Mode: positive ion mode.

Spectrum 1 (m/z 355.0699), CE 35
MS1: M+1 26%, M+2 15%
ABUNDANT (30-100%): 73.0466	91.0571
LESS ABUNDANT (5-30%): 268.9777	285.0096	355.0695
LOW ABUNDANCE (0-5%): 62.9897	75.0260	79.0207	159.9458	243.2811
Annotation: Reads as siloxane background ion. Confidence 0.95. Elutes at 913 s.

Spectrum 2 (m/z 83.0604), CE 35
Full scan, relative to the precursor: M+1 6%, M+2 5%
ABUNDANT (30-100%): 42.0337 [C2H4N+]
LOW ABUNDANCE (0-5%): 83.0602 [C4H7N2+ precursor]
Annotation: Ion formula C4H7N2+; adduct and structure open. Confidence 0.99. Elutes at 914 s.

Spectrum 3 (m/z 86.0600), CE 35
ABUNDANT (30-100%): 42.0337 [C2H4N+]	43.0371	44.0494 [C2H6N+]	86.0599 [C4H8NO+ precursor]
LESS ABUNDANT (5-30%): 41.0385 [C3H5+]	43.0177 [C2H3O+]	45.0527	58.0649 [C3H8N+]	69.0571	71.0727
Annotation: C4H8NO+; most likely C4H7NO as [M+H]+. No structure assigned. Confidence 0.82. The spectrum may be mixed. Elutes at 915 s.

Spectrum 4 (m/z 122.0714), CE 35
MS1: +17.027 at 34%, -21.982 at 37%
ABUNDANT (30-100%): 42.0337 [C2H4N+]	54.0337 [C3H4N+]	81.0445 [C4H5N2+]	87.1113	95.0354	109.8441	122.0709 [C6H8N3+ precursor]
Annotation: Ion formula C6H8N3+; adduct and structure open. This scan alone may not settle the call. Confidence 0.98. Elutes at 917 s.

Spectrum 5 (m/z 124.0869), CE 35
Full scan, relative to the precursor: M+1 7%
ABUNDANT (30-100%): 42.0337 [C2H4N+]
LESS ABUNDANT (5-30%): 124.0866 [C6H10N3+ precursor]
Annotation: Ion formula C6H10N3+; adduct and structure open. This scan alone may not settle the call. Confidence 0.98. Elutes at 917 s.
Ranked candidates for C6H9N3 [M+H]+: 2-amino-4,6-dimethylpyrimidine, Cc1cc(C)nc(N)n1 (0.24) | 3,3'-Iminobispropanenitrile, N#CCCNCCC#N (0.05) | Ampyzine, CN(C)c1cnccn1 (0.04) | other (0.67)

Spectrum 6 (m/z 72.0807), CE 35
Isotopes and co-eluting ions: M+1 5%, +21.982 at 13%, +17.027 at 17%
ABUNDANT (30-100%): 42.0337 [C2H4N+]	43.0415	55.0541 [C4H7+]	57.0571	72.0806 [C4H10N+ precursor]
LESS ABUNDANT (5-30%): 44.0494 [C2H6N+]	56.0493 [C3H6N+]
LOW ABUNDANCE (0-5%): 50.0165	51.8019	64.2744
Annotation: C4H10N+; most likely C4H9N as [M+H]+. No structure assigned. Confidence 0.95. Elutes at 918 s.

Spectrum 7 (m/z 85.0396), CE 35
ABUNDANT (30-100%): 42.0337 [C2H4N+]	44.0493
LESS ABUNDANT (5-30%): 68.0493	85.0394 [C3H5N2O+ precursor]
LOW ABUNDANCE (0-5%): 41.0385
Annotation: C3H5N2O+; most likely C3H4N2O as [M+H]+. No structure assigned. Confidence 0.86. The spectrum may be mixed. Elutes at 918 s.
Ranked candidates for C3H4N2O [M+H]+: 2-methyl-1,3,4-oxadiazole, Cc1nnco1 (0.10) | other (0.90)

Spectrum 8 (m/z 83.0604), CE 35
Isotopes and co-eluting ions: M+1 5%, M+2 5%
ABUNDANT (30-100%): 42.0337 [C2H4N+]
LESS ABUNDANT (5-30%): 83.0602 [C4H7N2+ precursor]
LOW ABUNDANCE (0-5%): 56.0493
Annotation: Ion formula C4H7N2+; adduct and structure open. Confidence 0.99. Elutes at 919 s.

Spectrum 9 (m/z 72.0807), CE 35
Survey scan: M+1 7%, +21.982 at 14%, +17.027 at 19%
ABUNDANT (30-100%): 42.0337 [C2H4N+]	43.0177	56.0493 [C3H6N+]
LESS ABUNDANT (5-30%): 44.0493 [C2H6N+]	46.0650 [C2H8N+]	57.0333
LOW ABUNDANCE (0-5%): 45.0334	50.7248	57.0446	58.0718
Annotation: Ion formula C4H10N+; adduct and structure open. Confidence 0.98. Elutes at 919 s.

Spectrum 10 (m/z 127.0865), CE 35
ABUNDANT (30-100%): 41.0384 [C3H5+]	42.0337 [C2H4N+]	43.0177 [C2H3O+]	44.0493 [C2H6N+]	56.0493 [C3H6N+]	68.0493 [C4H6N+]	84.0806 [C5H10N+]	109.0757 [C6H9N2+]	127.0863 [C6H11N2O+ precursor]
LESS ABUNDANT (5-30%): 58.0650 [C3H8N+]
Annotation: C6H11N2O+; most likely C6H10N2O as [M+H]+. No structure assigned. Confidence 0.72. The spectrum may be mixed. Elutes at 920 s.

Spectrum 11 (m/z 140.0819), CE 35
ABUNDANT (30-100%): 42.0337 [C2H4N+]	44.0493 [C2H6N+]	56.9646	58.0286 [C2H4NO+]	98.9751	116.9856
LESS ABUNDANT (5-30%): 56.0493 [C3H6N+]	97.0758 [C5H9N2+]	98.0710 [C4H8N3+]	140.0815 [C6H10N3O+ precursor]
Annotation: C6H10N3O+; most likely C6H9N3O as [M+H]+. No structure assigned. Confidence 0.78. The spectrum may be mixed. Elutes at 920 s.

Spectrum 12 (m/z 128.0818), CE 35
ABUNDANT (30-100%): 42.0337 [C2H4N+]	70.0649 [C4H8N+]	111.0914
LESS ABUNDANT (5-30%): 41.0385 [C3H5+]	43.0541 [C3H7+]	44.0493 [C2H6N+]	59.0602 [C2H7N2+]	68.0493 [C4H6N+]	83.0601 [C4H7N2+]	85.0758 [C4H9N2+]
Annotation: Ion formula probably C5H10N3O+. Confidence 0.80. The spectrum may be mixed. Elutes at 921 s.

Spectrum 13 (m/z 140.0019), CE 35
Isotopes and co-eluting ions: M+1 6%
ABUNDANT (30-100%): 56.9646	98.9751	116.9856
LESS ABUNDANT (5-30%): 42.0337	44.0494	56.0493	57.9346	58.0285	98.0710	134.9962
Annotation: Reads as inorganic or metal-containing ion. This scan alone may not settle the call. Confidence 0.78. Elutes at 922 s.

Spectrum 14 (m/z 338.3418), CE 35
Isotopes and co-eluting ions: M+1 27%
ABUNDANT (30-100%): 55.0541 [C4H7+]	57.0697 [C4H9+]	69.0697 [C5H9+]	71.0853 [C5H11+]	81.0696 [C6H9+]	83.0853 [C6H11+]	95.0852 [C7H11+]	97.0645 [C6H9O+]	97.1010 [C7H13+]	338.3414 [C22H44NO+ precursor]
Annotation: C22H44NO+; most likely C22H43NO as [M+H]+. No structure assigned. Likely class: Fatty Acyls. Confidence 0.92. Elutes at 922 s.

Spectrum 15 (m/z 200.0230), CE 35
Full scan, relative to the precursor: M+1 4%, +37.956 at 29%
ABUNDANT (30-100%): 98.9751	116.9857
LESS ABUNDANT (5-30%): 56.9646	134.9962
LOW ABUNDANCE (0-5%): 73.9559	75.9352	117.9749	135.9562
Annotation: Reads as inorganic or metal-containing ion. Confidence 0.80. Elutes at 922 s.

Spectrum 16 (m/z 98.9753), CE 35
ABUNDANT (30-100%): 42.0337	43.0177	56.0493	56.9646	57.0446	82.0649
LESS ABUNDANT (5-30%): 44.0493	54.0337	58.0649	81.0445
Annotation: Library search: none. Formula: undetermined. Losses from the precursor: C2H2O to 56.9646. The spectrum may be mixed. Elutes at 922 s.

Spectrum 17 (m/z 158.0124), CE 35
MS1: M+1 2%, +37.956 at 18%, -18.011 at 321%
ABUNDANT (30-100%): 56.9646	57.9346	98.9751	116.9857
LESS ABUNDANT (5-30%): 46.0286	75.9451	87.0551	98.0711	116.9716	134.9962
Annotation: Reads as inorganic or metal-containing ion. Confidence 0.80. Elutes at 923 s.

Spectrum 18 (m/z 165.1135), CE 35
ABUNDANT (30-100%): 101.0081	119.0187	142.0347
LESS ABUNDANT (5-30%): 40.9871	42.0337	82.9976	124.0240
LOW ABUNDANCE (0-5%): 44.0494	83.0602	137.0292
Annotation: Ion formula C8H13N4+; adduct and structure open. This ion alone may not settle the call. Much of the strong signal is not assigned to this ion. The spectrum may be mixed. Elutes at 923 s.

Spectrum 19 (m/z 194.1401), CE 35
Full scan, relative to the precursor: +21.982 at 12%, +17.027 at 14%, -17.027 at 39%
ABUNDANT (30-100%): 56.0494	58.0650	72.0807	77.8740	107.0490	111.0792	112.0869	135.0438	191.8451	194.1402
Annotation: Ion formula C9H16N5+; adduct and structure open. This ion alone may not settle the call. Elutes at 923 s.

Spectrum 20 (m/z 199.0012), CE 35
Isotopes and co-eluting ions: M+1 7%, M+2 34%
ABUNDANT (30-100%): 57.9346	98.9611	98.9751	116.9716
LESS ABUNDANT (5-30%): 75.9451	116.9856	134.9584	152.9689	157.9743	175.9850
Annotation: Reads as inorganic or metal-containing ion. Confidence 0.80. Elutes at 923 s.

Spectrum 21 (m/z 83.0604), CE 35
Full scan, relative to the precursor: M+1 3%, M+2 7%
ABUNDANT (30-100%): 42.0337 [C2H4N+]
LESS ABUNDANT (5-30%): 83.0602 [C4H7N2+ precursor]
Annotation: Ion formula C4H7N2+; adduct and structure open. Confidence 0.99. Elutes at 923 s.

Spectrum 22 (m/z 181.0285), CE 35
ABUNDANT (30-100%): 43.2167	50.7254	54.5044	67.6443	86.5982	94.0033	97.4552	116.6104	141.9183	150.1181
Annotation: Reads as inorganic or metal-containing ion. This scan alone may not settle the call. Confidence 0.78. Elutes at 924 s.

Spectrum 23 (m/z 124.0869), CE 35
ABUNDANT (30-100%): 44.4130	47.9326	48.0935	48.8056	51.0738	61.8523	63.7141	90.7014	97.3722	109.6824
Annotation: Ion formula probably C6H10N3+. This scan alone may not settle the call. Much of the strong signal is not assigned to this ion. Elutes at 941 s.

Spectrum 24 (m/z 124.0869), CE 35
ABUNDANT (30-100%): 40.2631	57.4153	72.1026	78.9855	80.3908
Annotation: Ion formula C6H10N3+; adduct and structure open. This scan alone may not settle the call. Much of the strong signal is not assigned to this ion. Elutes at 958 s.

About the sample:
Sample origin: Homo sapiens
Mass spectrometer: Thermo Orbitrap Fusion Lumos Tribrid
Health: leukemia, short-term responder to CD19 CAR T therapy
Treatment: untreated control
Method: HILIC positive mode
Material: CAR-T cells
Project: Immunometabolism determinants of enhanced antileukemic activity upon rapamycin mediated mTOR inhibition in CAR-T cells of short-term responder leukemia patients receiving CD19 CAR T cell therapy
